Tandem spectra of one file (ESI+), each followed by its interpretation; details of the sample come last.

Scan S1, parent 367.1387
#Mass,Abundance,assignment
201.091,16,C13H13O2+ (loss of C5H10O6)
202.078,78,
203.083,14,
215.107,17,C14H15O2+ (loss of C4H8O6)
217.122,13,C14H17O2+ (loss of C4H6O6)
229.086,19,C14H13O3+ (loss of C4H10O5)
243.101,21,C15H15O3+ (loss of C3H8O5)
261.112,22,C15H17O4+ (loss of C3H6O4)
271.096,19,C16H15O4+ (loss of C2H8O4)
275.090,14,
275.126,13,
289.106,27,
303.121,24,
307.119,23,
317.100,16,
321.132,27,
331.117,18,C18H19O6+ (loss of 2 H2O)
331.154,14,
335.125,27,
349.126,39,
349.167,14,
367.139,100,precursor
Best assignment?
Ion C18H23O8+, likely [M+H]+ of C18H22O8; structure open. RT 273 s.

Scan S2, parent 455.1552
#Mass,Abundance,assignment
121.065,8,C8H9O+
153.055,8,C8H9O3+
202.078,100,
203.083,18,
259.096,8,C15H15O4+ (loss of C6H12O7)
285.112,11,C17H17O4+ (loss of C4H10O7)
299.092,9,
327.123,8,C19H19O5+ (loss of C2H8O6)
331.119,12,
341.102,8,C19H17O6+ (loss of C2H10O5)
345.098,8,
349.129,8,C18H21O7+ (loss of C3H6O4)
359.113,15,C19H19O7+ (loss of C2H8O4)
363.108,10,C18H19O8+ (loss of C3H8O3)
377.125,12,
387.108,10,C20H19O8+ (loss of CH8O3)
391.139,13,C20H23O8+ (loss of CH2O2 + H2O)
405.121,18,
423.135,15,
437.147,11,
437.189,9,
455.153,51,precursor
Which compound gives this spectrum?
Ion C21H27O11+, likely [M+H]+ of C21H26O11; structure open. This scan alone may not settle the call. RT 274 s.

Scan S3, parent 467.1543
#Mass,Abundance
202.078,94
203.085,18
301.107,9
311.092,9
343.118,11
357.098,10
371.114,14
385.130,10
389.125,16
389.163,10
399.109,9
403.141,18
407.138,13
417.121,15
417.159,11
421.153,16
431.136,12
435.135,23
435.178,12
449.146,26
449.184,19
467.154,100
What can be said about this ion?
Best ion formula, uncertain: C22H27O11+. RT 274 s.

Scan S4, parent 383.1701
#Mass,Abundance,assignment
163.087,24,
175.087,32,
202.078,100,
203.084,17,
217.086,20,C13H13O3+ (loss of C6H14O5)
231.101,19,C14H15O3+ (loss of C5H12O5)
245.081,16,
259.096,19,
273.111,15,C16H17O4+ (loss of C3H10O4)
277.107,21,C15H17O5+ (loss of C4H10O3)
279.135,16,
287.091,20,C16H15O5+ (loss of C3H12O3)
305.101,29,C16H17O6+ (loss of C3H10O2)
319.115,19,
333.095,16,
337.125,17,
339.155,61,
347.148,17,C19H23O6+ (loss of 2 H2O)
351.109,15,
351.158,20,
365.120,27,
365.158,17,
Annotation?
Best ion formula, uncertain: C19H27O8+. RT 275 s.

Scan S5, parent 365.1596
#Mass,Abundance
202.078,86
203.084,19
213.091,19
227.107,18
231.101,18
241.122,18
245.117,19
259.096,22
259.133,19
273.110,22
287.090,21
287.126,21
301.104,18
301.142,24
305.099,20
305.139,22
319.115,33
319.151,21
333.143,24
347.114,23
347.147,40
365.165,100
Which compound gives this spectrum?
Mass differences fit C2H4O2 to 305.139. RT 272 s.

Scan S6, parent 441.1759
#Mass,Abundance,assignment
202.078,100,
203.083,17,
231.101,11,C14H15O3+
289.107,8,C16H17O5+ (loss of C5H12O5)
303.086,9,
317.102,11,
327.122,8,C19H19O5+ (loss of C2H10O5)
331.081,10,
331.117,10,C18H19O6+ (loss of C3H10O4)
345.134,16,C19H21O6+ (loss of C2H8O4)
359.149,8,C20H23O6+ (loss of CH6O4)
363.108,12,C18H19O8+ (loss of C3H10O2)
363.146,10,
377.125,12,
377.160,9,C20H25O7+ (loss of CH2O2 + H2O)
391.103,13,
391.142,11,
405.154,11,C21H25O8+ (loss of 2 H2O)
409.116,10,
409.159,13,
423.131,9,
423.172,14,
What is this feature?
Best ion formula, uncertain: C21H29O10+. RT 273 s.

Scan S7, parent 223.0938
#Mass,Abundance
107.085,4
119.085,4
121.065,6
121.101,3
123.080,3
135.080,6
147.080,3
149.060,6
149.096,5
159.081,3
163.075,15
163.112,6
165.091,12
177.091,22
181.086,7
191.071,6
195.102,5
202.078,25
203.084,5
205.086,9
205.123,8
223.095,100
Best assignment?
Ion C10H16NaO4+, likely [M+Na]+ of C10H16O4; structure open. RT 276 s.

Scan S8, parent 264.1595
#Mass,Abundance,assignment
55.054,2,C4H7+
73.065,7,C4H9O+ (loss of C11H13NO2)
101.060,2,C5H9O2+ (loss of C10H13NO)
113.060,4,C6H9O2+ (loss of C9H13NO)
114.063,4,
115.075,26,C6H11O2+ (loss of C9H11NO)
119.086,24,C9H11+ (loss of C6H11NO3)
144.102,4,C7H14NO2+ (loss of C8H8O)
150.092,2,C9H12NO+ (loss of C6H10O2)
190.086,2,C11H12NO2+ (loss of C4H10O)
202.078,23,
203.084,4,
204.065,3,
204.101,4,C12H14NO2+ (loss of C3H8O)
218.154,2,C14H20NO+ (loss of CH2O2)
232.006,28,
232.061,2,
232.096,4,
232.133,3,C14H18NO2+ (loss of CH4O)
246.076,3,
246.110,3,
264.159,100,precursor
Annotation?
Composition C15H22NO3+; not identified further. RT 277 s.

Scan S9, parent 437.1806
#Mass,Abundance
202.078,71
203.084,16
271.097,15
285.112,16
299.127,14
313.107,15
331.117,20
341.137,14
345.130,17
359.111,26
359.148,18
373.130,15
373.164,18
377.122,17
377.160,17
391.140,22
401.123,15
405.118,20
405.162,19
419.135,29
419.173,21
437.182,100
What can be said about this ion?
Mass differences fit C2H6O to 391.140, C2H4O2 to 377.160, CH2O2 + H2O to 373.164. RT 294 s.

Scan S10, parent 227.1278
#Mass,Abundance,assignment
91.054,29,C7H7+ (loss of C5H12O4)
99.044,40,C5H7O2+ (loss of C7H12O2)
109.065,38,C7H9O+ (loss of C5H10O3)
113.060,82,C6H9O2+ (loss of C6H10O2)
121.101,21,C9H13+ (loss of C3H6O4)
123.080,34,C8H11O+ (loss of C4H8O3)
135.081,22,C9H11O+ (loss of C3H8O3)
145.101,22,C11H13+ (loss of CH6O4)
149.096,35,C10H13O+ (loss of C2H6O3)
163.112,49,C11H15O+ (loss of CH2O2 + H2O)
167.070,47,C9H11O3+ (loss of C3H8O)
167.107,26,C10H15O2+ (loss of C2H4O2)
169.086,24,C9H13O3+ (loss of C3H6O)
177.091,26,C11H13O2+ (loss of CH6O2)
191.107,72,C12H15O2+ (loss of 2 H2O)
195.066,21,
199.076,16,
199.112,23,
202.078,100,
203.083,17,
209.117,84,C12H17O3+ (loss of H2O)
227.128,71,precursor
What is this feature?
Ion C12H19O4+, likely [M+H]+ of C12H18O4; structure open. RT 277 s.

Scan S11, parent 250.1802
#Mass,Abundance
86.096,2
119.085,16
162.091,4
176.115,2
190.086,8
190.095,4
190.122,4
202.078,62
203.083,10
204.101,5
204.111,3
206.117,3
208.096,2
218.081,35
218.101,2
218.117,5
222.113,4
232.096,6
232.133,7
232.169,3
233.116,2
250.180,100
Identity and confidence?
Composition C15H24NO2+; not identified further. This scan alone may not settle the call. RT 286 s.

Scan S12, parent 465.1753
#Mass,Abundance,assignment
202.078,53,
203.085,15,
327.123,9,C19H19O5+ (loss of C4H10O5)
341.139,7,C20H21O5+ (loss of C3H8O5)
359.114,8,
359.148,9,C20H23O6+ (loss of C3H6O4)
369.134,11,C21H21O6+ (loss of C2H8O4)
387.109,12,
387.145,14,C21H23O7+ (loss of C2H6O3)
401.125,9,
401.161,12,C22H25O7+ (loss of CH2O2 + H2O)
405.119,9,C20H21O9+ (loss of C3H8O)
405.159,8,
415.140,13,C22H23O8+ (loss of CH6O2)
419.173,10,
429.154,11,C23H25O8+ (loss of 2 H2O)
429.191,7,
433.115,8,
433.155,16,
447.129,9,
447.169,22,
465.177,100,precursor
What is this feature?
Best ion formula, uncertain: C23H29O10+. RT 295 s.

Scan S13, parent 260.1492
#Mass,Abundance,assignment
111.044,5,C6H7O2+ (loss of C6H15NO3)
113.060,5,C6H9O2+ (loss of C6H13NO3)
137.096,4,C9H13O+ (loss of C3H9NO4)
147.080,6,C10H11O+ (loss of C2H11NO4)
151.075,4,C9H11O2+ (loss of C3H11NO3)
165.091,23,C10H13O2+ (loss of C2H9NO3)
167.070,9,C9H11O3+ (loss of C3H11NO2)
168.074,27,
169.086,5,C9H13O3+ (loss of C3H9NO2)
175.075,5,C11H11O2+ (loss of CH11NO3)
183.101,18,C10H15O3+ (loss of C2H7NO2)
193.086,30,C11H13O3+ (loss of CH9NO2)
200.070,4,
202.078,100,
203.085,18,
211.096,92,C11H15O4+ (loss of CH7NO)
214.131,5,
225.149,6,
228.103,4,
229.107,4,C11H17O5+ (loss of CH5N)
242.081,4,
243.123,8,C12H19O5+ (loss of NH3)
What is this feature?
Best ion formula, uncertain: C12H22NO5+. RT 286 s.

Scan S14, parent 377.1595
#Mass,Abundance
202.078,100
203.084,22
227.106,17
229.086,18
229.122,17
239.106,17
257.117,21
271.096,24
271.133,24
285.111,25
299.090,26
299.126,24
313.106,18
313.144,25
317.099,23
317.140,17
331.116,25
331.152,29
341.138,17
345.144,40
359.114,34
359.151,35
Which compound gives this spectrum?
Mass differences fit 2 H2O to 341.138, CH2O2 + H2O to 313.144. RT 271 s.

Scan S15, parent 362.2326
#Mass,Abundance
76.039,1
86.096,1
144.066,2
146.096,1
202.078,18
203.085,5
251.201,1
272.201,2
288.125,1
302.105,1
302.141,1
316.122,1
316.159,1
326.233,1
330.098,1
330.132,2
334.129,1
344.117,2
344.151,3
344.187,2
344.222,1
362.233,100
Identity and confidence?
Best ion formula, uncertain: C21H32NO4+. This ion alone may not settle the call. RT 292 s.

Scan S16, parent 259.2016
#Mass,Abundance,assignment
86.096,100,C5H12N+ (loss of C8H15NO3)
124.076,3,
146.118,49,C7H16NO2+ (loss of C6H11NO)
171.080,2,
181.086,2,
199.076,3,
199.112,3,
199.181,4,
202.078,17,
203.083,3,
213.091,3,
213.127,3,
227.085,2,
231.102,2,
259.201,17,precursor
Identity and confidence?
Tentatively Leu-leu-ome, COC(=O)C(CC(C)C)NC(=O)C(N)CC(C)C or a related isomer (C13H26N2O3, [M+H]+). Class: Carboxylic acids and derivatives. This scan alone may not settle the call. RT 282 s.

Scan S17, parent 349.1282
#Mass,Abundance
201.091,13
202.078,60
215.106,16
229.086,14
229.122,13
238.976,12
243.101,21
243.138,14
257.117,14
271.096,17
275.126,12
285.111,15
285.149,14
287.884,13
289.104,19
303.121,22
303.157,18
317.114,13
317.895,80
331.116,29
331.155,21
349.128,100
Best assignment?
Ion C18H21O7+, likely [M+H]+ of C18H20O7; structure open. RT 284 s.

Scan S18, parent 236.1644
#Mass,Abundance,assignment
115.039,2,
136.076,1,
148.084,1,
162.092,1,
176.071,3,
176.079,1,
176.107,3,C11H14NO+ (loss of C3H8O)
176.115,1,
176.143,3,C12H18N+ (loss of C2H4O2)
190.086,3,
190.122,1,
194.081,1,
202.078,18,
203.085,4,
204.065,3,
204.102,1,
204.138,32,C13H18NO+ (loss of CH4O)
208.097,2,
218.081,2,
218.118,2,
222.075,1,
236.164,100,precursor
What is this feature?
Ion C14H22NO2+, likely [M+H]+ of C14H21NO2; structure open. RT 280 s.

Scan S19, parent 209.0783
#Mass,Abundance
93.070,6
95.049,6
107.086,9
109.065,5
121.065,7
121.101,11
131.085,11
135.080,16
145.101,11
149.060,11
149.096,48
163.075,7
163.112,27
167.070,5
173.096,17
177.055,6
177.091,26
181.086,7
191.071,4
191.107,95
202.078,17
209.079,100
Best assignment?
Best ion formula, uncertain: C9H14NaO4+. RT 280 s.

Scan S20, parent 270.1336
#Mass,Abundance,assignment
136.076,5,C8H10NO+ (loss of C5H10O4)
152.107,2,
154.086,3,
164.071,2,
178.086,2,
180.102,11,C10H14NO2+ (loss of C3H6O3)
192.102,2,
193.086,3,
196.097,100,C10H14NO3+ (loss of C3H6O2)
202.078,32,
203.084,7,
210.112,25,C11H16NO3+ (loss of C2H4O2)
224.128,2,
238.107,19,C12H16NO4+ (loss of CH4O)
270.134,52,precursor
What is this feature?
Ion C13H20NO5+, likely [M+H]+ of C13H19NO5; structure open. RT 292 s.

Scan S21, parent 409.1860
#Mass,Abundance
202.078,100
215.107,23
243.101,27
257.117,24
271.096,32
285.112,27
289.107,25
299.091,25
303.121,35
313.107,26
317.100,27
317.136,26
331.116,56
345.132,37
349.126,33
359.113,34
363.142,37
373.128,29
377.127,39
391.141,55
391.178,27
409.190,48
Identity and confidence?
Best ion formula, uncertain: C21H29O8+. This ion alone may not settle the call. RT 295 s.

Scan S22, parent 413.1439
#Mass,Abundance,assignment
201.092,7,C13H13O2+
202.078,100,
203.085,17,
217.086,7,C13H13O3+ (loss of C6H12O7)
229.087,7,C14H13O3+ (loss of C5H12O7)
233.081,7,C13H13O4+ (loss of C6H12O6)
243.102,7,C15H15O3+ (loss of C4H10O7)
247.097,7,C14H15O4+ (loss of C5H10O6)
257.081,8,
257.118,8,C16H17O3+ (loss of C3H8O7)
261.113,8,C15H17O4+ (loss of C4H8O6)
271.097,9,C16H15O4+ (loss of C3H10O6)
275.092,10,C15H15O5+ (loss of C4H10O5)
289.108,8,C16H17O5+ (loss of C3H8O5)
303.087,8,C16H15O6+ (loss of C3H10O4)
317.102,12,C17H17O6+ (loss of C2H8O4)
317.139,7,C18H21O5+ (loss of CH4O5)
321.097,7,C16H17O7+ (loss of C3H8O3)
335.110,13,
363.105,10,
377.125,7,
395.131,12,
What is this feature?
Ion C19H25O10+, likely [M+H]+ of C19H24O10; structure open. RT 282 s.

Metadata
Listed for the study as a whole: Synechococcus, environmental samples
Mass spectrometer: Orbitrap Exploris 480
Sample: material: DOM extract with medium algal extract (15 ug); method: Pos mode, MS2, Orbitrap Exploris 480, C18
Data set: DOM Interlab Ring Trial LCMS - Lab 26
